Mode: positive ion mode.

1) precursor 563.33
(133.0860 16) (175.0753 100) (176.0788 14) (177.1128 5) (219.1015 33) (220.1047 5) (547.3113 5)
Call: Not annotated. RT 11.7 min.

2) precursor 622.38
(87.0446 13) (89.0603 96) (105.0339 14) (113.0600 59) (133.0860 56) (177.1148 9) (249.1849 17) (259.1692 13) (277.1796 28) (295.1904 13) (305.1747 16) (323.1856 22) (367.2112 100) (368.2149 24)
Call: By mass alone: 113.0600 C6H9O2+, 89.0603 C4H9O2+, 87.0446 C4H7O2+. RT 11.7 min.

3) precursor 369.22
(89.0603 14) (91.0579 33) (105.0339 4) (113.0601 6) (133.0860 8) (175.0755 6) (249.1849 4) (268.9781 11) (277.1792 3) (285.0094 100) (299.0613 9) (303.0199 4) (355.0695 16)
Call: Reads as siloxane background ion. RT 11.7 min.

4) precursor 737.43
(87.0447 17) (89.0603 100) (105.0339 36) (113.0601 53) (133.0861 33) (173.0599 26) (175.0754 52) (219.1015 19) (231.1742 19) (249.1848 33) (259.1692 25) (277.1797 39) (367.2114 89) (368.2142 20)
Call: By mass alone: 113.0601 C6H9O2+, 89.0603 C4H9O2+, 87.0447 C4H7O2+. RT 11.7 min.

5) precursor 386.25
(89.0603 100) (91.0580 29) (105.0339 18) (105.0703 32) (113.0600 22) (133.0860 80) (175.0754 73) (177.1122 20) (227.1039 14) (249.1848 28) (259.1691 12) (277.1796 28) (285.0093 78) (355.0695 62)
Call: By mass alone: 113.0600 C6H9O2+, 105.0703 C8H9+, 89.0603 C4H9O2+. RT 11.7 min.

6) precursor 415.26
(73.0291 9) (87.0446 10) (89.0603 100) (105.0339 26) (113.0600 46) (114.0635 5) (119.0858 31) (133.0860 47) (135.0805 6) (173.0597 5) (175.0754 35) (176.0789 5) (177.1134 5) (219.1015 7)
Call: By mass alone: 119.0858 C9H11+, 113.0600 C6H9O2+, 89.0603 C4H9O2+, 87.0446 C4H7O2+, 73.0291 C3H5O2+. RT 11.7 min.

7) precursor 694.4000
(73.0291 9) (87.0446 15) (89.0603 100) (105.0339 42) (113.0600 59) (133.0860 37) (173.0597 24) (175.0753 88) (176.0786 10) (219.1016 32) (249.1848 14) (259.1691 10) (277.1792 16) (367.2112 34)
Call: By mass alone: 113.0600 C6H9O2+, 89.0603 C4H9O2+, 87.0446 C4H7O2+, 73.0291 C3H5O2+. RT 11.7 min.

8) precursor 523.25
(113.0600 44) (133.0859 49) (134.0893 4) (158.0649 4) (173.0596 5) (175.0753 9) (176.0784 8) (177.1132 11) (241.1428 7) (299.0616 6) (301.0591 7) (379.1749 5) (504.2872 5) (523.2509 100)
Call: By mass alone: 113.0600 C6H9O2+. RT 11.7 min.

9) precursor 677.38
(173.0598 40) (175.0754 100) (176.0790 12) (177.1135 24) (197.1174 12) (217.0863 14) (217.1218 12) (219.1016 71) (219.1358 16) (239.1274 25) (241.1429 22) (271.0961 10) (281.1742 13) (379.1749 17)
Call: No confident match or formula. RT 11.7 min.

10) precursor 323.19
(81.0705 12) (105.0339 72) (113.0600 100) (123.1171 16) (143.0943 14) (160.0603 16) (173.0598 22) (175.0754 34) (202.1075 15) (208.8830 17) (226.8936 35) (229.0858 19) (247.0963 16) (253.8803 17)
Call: By mass alone: 123.1171 C9H15+, 113.0600 C6H9O2+, 81.0705 C6H9+. RT 11.7 min.

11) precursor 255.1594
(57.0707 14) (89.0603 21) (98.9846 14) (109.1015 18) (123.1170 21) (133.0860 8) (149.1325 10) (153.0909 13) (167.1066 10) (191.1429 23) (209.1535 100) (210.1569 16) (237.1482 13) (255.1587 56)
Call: By mass alone: 149.1325 C11H17+, 123.1170 C9H15+, 109.1015 C8H13+, 89.0603 C4H9O2+, 57.0707 C4H9+. RT 11.7 min.

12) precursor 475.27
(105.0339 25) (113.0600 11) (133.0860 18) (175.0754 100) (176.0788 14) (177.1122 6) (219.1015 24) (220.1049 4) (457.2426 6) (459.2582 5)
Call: By mass alone: 113.0600 C6H9O2+. RT 11.8 min.

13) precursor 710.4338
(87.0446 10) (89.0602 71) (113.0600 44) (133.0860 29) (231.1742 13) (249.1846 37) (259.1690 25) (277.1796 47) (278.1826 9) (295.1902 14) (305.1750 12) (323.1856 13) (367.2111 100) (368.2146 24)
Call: By mass alone: 113.0600 C6H9O2+, 89.0602 C4H9O2+, 87.0446 C4H7O2+. RT 11.8 min.

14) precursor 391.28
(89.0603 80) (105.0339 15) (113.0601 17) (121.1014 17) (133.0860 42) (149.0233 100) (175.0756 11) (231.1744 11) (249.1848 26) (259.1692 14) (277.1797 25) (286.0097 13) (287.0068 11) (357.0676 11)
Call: By mass alone: 121.1014 C9H13+, 113.0601 C6H9O2+, 89.0603 C4H9O2+. RT 11.8 min.

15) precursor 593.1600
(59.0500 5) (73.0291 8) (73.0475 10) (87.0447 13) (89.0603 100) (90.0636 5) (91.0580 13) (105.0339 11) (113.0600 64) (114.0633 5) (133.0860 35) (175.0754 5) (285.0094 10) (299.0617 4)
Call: By mass alone: 113.0600 C6H9O2+, 89.0603 C4H9O2+, 87.0447 C4H7O2+, 73.0291 C3H5O2+. RT 11.8 min.

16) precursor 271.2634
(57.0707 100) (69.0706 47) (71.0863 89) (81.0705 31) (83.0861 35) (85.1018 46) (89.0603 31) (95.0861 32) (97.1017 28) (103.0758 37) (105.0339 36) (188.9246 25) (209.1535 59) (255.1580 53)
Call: By mass alone: 103.0758 C5H11O2+, 97.1017 C7H13+, 89.0603 C4H9O2+, 85.1018 C6H13+, 83.0861 C6H11+, 71.0863 C5H11+, 69.0706 C5H9+, 57.0707 C4H9+. RT 11.8 min.

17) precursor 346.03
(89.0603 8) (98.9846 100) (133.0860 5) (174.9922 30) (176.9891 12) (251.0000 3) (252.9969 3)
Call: By mass alone: 89.0603 C4H9O2+. RT 11.8 min.

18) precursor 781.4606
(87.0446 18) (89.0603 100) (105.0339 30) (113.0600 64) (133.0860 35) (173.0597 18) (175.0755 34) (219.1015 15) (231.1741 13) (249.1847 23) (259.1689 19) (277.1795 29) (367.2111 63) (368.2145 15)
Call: By mass alone: 113.0600 C6H9O2+, 89.0603 C4H9O2+, 87.0446 C4H7O2+. RT 11.8 min.

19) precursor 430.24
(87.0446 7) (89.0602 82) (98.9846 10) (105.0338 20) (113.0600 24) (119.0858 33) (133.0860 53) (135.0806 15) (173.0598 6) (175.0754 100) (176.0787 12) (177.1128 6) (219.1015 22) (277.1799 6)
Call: By mass alone: 119.0858 C9H11+, 113.0600 C6H9O2+, 89.0602 C4H9O2+, 87.0446 C4H7O2+. RT 11.8 min.

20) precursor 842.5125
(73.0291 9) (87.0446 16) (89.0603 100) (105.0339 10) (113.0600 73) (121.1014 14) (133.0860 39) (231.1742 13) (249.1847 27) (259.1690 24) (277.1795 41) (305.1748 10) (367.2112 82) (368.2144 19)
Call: By mass alone: 121.1014 C9H13+, 113.0600 C6H9O2+, 89.0603 C4H9O2+, 87.0446 C4H7O2+, 73.0291 C3H5O2+. RT 11.8 min.

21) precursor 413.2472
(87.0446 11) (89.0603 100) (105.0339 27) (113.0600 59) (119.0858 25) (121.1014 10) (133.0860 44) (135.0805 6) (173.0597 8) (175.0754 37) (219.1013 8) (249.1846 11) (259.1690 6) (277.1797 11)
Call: By mass alone: 121.1014 C9H13+, 119.0858 C9H11+, 113.0600 C6H9O2+, 89.0603 C4H9O2+, 87.0446 C4H7O2+. RT 11.8 min.

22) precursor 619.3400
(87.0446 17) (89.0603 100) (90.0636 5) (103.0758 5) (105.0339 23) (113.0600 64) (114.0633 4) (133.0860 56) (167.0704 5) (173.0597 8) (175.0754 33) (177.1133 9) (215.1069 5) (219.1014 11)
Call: By mass alone: 113.0600 C6H9O2+, 89.0603 C4H9O2+, 87.0446 C4H7O2+. RT 11.8 min.

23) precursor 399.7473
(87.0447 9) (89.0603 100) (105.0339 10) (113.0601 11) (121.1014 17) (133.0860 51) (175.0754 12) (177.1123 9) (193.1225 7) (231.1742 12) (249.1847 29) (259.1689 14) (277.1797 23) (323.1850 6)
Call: By mass alone: 121.1014 C9H13+, 113.0601 C6H9O2+, 89.0603 C4H9O2+, 87.0447 C4H7O2+. RT 11.8 min.

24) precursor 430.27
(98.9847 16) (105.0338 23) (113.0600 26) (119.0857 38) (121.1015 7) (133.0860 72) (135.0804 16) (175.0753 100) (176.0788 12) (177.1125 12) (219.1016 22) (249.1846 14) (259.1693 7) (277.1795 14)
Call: By mass alone: 121.1015 C9H13+, 119.0857 C9H11+, 113.0600 C6H9O2+. RT 11.9 min.

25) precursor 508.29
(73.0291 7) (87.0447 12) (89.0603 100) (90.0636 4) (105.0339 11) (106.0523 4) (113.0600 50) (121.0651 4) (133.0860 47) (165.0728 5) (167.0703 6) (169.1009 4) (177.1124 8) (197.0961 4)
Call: By mass alone: 113.0600 C6H9O2+, 89.0603 C4H9O2+, 87.0447 C4H7O2+, 73.0291 C3H5O2+. RT 11.9 min.

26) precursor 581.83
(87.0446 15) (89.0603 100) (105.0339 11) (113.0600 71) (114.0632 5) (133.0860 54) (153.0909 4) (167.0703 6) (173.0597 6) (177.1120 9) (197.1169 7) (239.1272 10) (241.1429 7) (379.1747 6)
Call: By mass alone: 113.0600 C6H9O2+, 89.0603 C4H9O2+, 87.0446 C4H7O2+. RT 11.9 min.

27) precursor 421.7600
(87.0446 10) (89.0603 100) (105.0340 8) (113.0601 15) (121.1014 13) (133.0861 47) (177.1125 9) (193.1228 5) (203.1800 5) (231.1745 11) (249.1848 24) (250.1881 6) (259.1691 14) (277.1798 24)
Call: By mass alone: 121.1014 C9H13+, 113.0601 C6H9O2+, 89.0603 C4H9O2+, 87.0446 C4H7O2+. RT 11.9 min.

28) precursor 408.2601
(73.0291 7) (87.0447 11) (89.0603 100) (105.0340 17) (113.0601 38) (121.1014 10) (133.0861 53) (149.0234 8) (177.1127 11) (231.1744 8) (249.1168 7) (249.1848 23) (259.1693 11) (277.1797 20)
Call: By mass alone: 121.1014 C9H13+, 113.0601 C6H9O2+, 89.0603 C4H9O2+, 87.0447 C4H7O2+, 73.0291 C3H5O2+. RT 11.9 min.

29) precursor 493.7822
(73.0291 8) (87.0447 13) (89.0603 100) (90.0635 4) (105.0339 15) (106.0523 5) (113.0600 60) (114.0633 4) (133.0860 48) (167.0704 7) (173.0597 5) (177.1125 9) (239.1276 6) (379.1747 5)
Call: By mass alone: 113.0600 C6H9O2+, 89.0603 C4H9O2+, 87.0447 C4H7O2+, 73.0291 C3H5O2+. RT 12.0 min.

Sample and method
Source: Theonella swinhoei
MS platform: Q Exactive
Preparation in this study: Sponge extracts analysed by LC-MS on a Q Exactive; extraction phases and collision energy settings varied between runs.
Project: Theonella swinhoei (white chemotype)
Accession: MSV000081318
